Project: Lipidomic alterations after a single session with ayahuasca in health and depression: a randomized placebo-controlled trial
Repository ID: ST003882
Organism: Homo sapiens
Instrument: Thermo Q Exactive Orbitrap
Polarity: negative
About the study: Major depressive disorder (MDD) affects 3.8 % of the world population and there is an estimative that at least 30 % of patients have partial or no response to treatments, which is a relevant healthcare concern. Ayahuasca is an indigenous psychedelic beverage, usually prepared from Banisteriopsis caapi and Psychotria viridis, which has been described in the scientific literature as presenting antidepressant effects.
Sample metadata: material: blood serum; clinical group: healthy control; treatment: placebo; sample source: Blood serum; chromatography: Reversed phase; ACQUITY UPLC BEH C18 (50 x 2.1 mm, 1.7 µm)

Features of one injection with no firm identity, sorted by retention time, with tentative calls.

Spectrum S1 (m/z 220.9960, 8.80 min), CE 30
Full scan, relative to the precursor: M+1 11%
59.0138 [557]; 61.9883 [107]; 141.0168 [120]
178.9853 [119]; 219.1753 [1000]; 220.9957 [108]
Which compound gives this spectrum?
Mass differences fit C2H2O to 178.9853. Small ions: 59.0138 C2H3O2-.

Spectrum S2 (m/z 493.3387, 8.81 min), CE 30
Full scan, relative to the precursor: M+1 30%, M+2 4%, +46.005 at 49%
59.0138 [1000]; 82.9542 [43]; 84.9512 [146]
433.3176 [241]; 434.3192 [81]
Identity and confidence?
Mass differences fit C2H4O2 to 433.3176. Tentative formulas, best first: C25H49O9- (score 0.83, explains 53%). Assuming C25H49O9-: fragments: 433.3176 C23H45O7-, 59.0138 C2H3O2-.

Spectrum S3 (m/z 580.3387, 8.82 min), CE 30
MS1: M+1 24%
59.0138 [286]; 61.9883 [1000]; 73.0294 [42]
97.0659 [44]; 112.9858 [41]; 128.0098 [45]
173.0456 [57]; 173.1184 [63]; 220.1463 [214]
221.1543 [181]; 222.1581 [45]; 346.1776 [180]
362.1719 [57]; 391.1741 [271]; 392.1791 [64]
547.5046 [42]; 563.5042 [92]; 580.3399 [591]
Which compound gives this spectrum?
Small ions: 173.1184 C9H17O3-, 173.0456 C7H9O5-, 59.0138 C2H3O2-. Tentative formulas, best first: C33H46N3O6- (score 0.30, explains 85%).

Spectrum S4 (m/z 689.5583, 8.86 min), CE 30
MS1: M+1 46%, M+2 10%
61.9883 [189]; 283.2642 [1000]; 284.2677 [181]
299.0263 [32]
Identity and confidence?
Tentative formulas, best first: C38H78N2O6P- (score 0.13, explains 58%).

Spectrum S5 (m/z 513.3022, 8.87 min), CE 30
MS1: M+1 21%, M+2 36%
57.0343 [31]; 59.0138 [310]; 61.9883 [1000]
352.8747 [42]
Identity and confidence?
Small ions: 59.0138 C2H3O2-. Tentative formulas, best first: C22H45N2O11- (score 0.29, explains 60%).

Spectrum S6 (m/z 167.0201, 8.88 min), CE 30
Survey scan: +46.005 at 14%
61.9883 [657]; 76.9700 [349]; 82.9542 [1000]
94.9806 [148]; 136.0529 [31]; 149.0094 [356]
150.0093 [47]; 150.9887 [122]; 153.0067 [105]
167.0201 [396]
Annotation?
Probably not a sample metabolite as such: magnesium adduct ion, MgC3H10NO3Cl-.

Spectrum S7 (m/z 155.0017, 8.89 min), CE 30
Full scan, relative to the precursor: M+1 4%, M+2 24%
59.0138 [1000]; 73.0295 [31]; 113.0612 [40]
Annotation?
Small ions: 59.0138 C2H3O2-. Tentative formulas, best first: C3H7O5S- (score 0.79, explains 62%). The first would be C3H8O5S as [M-H]-.

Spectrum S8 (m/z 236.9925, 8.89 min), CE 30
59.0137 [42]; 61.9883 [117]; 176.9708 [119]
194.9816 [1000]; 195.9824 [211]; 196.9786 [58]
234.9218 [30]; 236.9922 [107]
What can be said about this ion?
Likely inorganic or metal-containing ion.
